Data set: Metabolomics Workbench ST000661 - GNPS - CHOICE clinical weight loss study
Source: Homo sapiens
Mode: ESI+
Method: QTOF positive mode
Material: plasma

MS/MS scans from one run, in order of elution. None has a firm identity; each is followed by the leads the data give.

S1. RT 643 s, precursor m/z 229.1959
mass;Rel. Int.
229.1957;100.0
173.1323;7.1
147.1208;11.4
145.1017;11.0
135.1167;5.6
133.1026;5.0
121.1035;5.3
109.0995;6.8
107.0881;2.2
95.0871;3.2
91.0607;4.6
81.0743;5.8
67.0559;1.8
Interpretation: Ion formula probably C17H25+. This scan alone may not settle the call.

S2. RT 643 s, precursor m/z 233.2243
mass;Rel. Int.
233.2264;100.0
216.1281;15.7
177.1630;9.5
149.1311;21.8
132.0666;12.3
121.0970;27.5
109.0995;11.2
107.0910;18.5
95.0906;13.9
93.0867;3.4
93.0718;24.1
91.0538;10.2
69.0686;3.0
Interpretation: Losses from the precursor: C4H8 to 177.1630. By mass alone: 91.0538 C7H7+. Commonly read as 91.0538 (benzyl or tropylium), though other structures fit. No formula scored well. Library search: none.

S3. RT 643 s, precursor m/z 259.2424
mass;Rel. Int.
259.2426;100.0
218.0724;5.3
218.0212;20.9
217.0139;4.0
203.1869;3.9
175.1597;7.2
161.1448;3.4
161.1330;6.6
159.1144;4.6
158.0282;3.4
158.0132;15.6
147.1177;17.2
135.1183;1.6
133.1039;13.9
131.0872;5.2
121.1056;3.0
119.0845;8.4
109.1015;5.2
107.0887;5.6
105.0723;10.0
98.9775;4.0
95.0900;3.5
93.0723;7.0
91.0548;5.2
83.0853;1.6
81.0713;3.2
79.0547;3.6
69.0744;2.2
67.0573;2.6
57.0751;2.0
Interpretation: Ion formula probably C19H31+. This scan alone may not settle the call.

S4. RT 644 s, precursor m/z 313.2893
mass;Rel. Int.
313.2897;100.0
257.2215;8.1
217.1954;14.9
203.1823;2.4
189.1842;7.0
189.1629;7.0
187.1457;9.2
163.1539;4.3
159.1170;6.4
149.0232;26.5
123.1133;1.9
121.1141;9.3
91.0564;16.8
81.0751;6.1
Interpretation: Ion formula probably C23H37+. This scan alone may not settle the call.

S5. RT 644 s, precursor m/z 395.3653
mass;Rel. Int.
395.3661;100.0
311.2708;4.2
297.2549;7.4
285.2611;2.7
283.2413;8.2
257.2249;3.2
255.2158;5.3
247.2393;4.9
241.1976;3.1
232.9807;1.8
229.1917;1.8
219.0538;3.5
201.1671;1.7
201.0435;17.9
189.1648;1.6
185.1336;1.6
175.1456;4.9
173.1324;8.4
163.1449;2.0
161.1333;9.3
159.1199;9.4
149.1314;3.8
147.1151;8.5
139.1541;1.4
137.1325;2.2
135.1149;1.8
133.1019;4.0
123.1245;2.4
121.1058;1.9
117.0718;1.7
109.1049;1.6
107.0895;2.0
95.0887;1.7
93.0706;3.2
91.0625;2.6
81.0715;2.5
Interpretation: By mass alone: 173.1324 C13H17+, 161.1333 C12H17+, 137.1325 C10H17+, 133.1019 C10H13+, 93.0706 C7H9+. No formula scored well. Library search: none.

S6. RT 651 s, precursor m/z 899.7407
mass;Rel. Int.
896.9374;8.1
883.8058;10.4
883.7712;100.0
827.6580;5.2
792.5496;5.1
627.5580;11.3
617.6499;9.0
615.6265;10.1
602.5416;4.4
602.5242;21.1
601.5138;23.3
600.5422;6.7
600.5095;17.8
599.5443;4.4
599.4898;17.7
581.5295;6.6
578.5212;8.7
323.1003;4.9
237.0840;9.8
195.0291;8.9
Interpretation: Ion formula probably C55H104KO6+. This ion alone may not settle the call.

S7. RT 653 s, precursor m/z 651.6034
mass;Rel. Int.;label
651.6071;100.0;C45H79O2+ precursor
649.5579;1.6;
525.4719;1.1;
443.3893;1.3;C30H51O2+
389.3482;1.5;
375.3244;4.2;
371.3633;1.5;
369.3536;24.0;C27H45+
363.3264;23.3;C24H43O2+
345.2982;1.2;
307.2623;1.4;C20H35O2+
301.2837;2.2;
287.2745;1.3;C21H35+
259.2434;1.0;C19H31+
257.2273;2.9;C19H29+
229.1957;1.3;C17H25+
203.1812;1.7;
175.1419;1.8;
163.1467;1.0;
161.1332;1.0;C12H17+
137.1339;1.1;
135.1165;1.6;C10H15+
119.0856;1.0;C9H11+
109.1027;1.1;
81.0716;4.3;
Interpretation: Tentatively the lipid CE 18:1 (C45H78O2, [M+H]+). Estimated probability 0.58.

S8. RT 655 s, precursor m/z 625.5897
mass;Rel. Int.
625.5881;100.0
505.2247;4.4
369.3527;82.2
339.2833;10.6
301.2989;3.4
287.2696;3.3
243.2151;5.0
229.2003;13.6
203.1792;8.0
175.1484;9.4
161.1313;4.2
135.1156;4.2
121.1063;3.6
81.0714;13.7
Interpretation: Candidate ion formulas, none certain: C43H77O2+ (43% of fragment height). The first would be C43H76O2 as [M+H]+. If C43H77O2+: main product ions: 369.3527 C27H45+, 203.1792 C15H23+, 175.1484 C13H19+. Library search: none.
